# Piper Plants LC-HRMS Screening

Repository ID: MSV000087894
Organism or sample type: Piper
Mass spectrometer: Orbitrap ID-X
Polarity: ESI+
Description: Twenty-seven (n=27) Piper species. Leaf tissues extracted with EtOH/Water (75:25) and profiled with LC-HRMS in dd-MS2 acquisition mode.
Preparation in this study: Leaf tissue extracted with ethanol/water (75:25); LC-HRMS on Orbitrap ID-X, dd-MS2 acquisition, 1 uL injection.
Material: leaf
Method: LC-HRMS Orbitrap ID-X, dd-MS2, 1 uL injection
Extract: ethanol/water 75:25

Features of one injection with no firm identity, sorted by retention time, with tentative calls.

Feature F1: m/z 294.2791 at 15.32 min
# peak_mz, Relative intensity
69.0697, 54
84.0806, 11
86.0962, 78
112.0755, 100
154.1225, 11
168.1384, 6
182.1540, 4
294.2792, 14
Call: Tentatively the lipid FA 14:1 amide of piperidine (C19H35NO, [M+H]+). Confidence 0.65.
Fragment ions: 294.2792 C19H36NO+ (precursor) | 168.1384 C10H18NO+ loss of C9H18 | 154.1225 C9H16NO+ loss of C10H20 | 112.0755 C6H10NO+ loss of C13H26 | 86.0962 C5H12N+ | 84.0806 C5H10N+ | 69.0697 C5H9+

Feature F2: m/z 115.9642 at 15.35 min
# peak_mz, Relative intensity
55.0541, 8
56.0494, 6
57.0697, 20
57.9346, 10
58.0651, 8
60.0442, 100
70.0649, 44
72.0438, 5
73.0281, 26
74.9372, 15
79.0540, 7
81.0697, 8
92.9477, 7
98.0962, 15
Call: Not annotated.

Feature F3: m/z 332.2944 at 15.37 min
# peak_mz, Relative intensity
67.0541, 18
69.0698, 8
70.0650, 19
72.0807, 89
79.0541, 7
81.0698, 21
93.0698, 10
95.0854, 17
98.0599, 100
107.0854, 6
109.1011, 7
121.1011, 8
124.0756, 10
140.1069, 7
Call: C22H38NO+; most likely C22H37NO as [M+H]+. No structure assigned. Confidence 0.95.
Fragment ions: 140.1069 C8H14NO+ loss of C14H24 | 124.0756 C7H10NO+ | 121.1011 C9H13+ | 109.1011 C8H13+ | 107.0854 C8H11+ | 98.0599 C5H8NO+ | 95.0854 C7H11+ | 93.0698 C7H9+ | 81.0698 C6H9+ | 79.0541 C6H7+ | 72.0807 C4H10N+ | 70.0650 C4H8N+ | 69.0698 C5H9+ | 67.0541 C5H7+

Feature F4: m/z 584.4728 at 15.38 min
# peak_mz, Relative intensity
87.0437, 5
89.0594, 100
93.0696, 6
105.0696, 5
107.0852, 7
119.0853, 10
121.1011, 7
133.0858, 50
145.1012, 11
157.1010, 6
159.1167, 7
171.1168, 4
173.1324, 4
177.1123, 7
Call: C30H66NO9+; most likely C30H62O9 as [M+NH4]+. No structure assigned. This scan alone may not settle the call. Confidence 0.89.
Fragment ions: 177.1123 C8H17O4+ | 173.1324 C13H17+ | 171.1168 C13H15+ | 159.1167 C12H15+ | 157.1010 C12H13+ | 145.1012 C11H13+ | 133.0858 C6H13O3+ | 121.1011 C9H13+ | 119.0853 C9H11+ | 107.0852 C8H11+ | 105.0696 C8H9+ | 93.0696 C7H9+ | 89.0594 C4H9O2+ | 87.0437 C4H7O2+
Ranked candidates for C30H62O9 [M+NH4]+: CCCCCCCCCCCCCCOCCOCCOCCOCCOCCOCCOCCOCCO, p=0.36 | none of these, p=0.64

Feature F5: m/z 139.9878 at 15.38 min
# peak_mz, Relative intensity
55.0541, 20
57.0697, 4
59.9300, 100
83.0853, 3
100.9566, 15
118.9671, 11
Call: Likely inorganic or metal-containing ion. This scan alone may not settle the call. Confidence 0.78.

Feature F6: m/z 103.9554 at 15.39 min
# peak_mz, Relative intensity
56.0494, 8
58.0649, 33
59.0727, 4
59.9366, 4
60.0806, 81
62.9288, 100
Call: No confident match or formula.

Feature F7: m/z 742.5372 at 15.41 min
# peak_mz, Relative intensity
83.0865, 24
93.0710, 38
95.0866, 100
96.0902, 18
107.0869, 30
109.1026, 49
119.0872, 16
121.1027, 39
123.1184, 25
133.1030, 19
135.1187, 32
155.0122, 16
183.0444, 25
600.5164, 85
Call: Tentative composition C41H77NO8P+.

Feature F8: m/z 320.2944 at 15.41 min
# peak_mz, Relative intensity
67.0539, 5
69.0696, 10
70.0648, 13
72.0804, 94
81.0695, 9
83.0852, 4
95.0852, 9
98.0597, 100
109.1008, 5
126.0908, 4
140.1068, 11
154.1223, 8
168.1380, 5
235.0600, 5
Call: Tentatively the lipid FA 17:2 amide of pyrrolidine (C21H37NO, [M+H]+). Confidence 0.62.
Fragment ions: 168.1380 C10H18NO+ loss of C11H20 | 154.1223 C9H16NO+ loss of C12H22 | 140.1068 C8H14NO+ loss of C13H24 | 109.1008 C8H13+ | 98.0597 C5H8NO+ | 95.0852 C7H11+ | 83.0852 C6H11+ | 81.0695 C6H9+ | 72.0804 C4H10N+ | 70.0648 C4H8N+ | 69.0696 C5H9+ | 67.0539 C5H7+
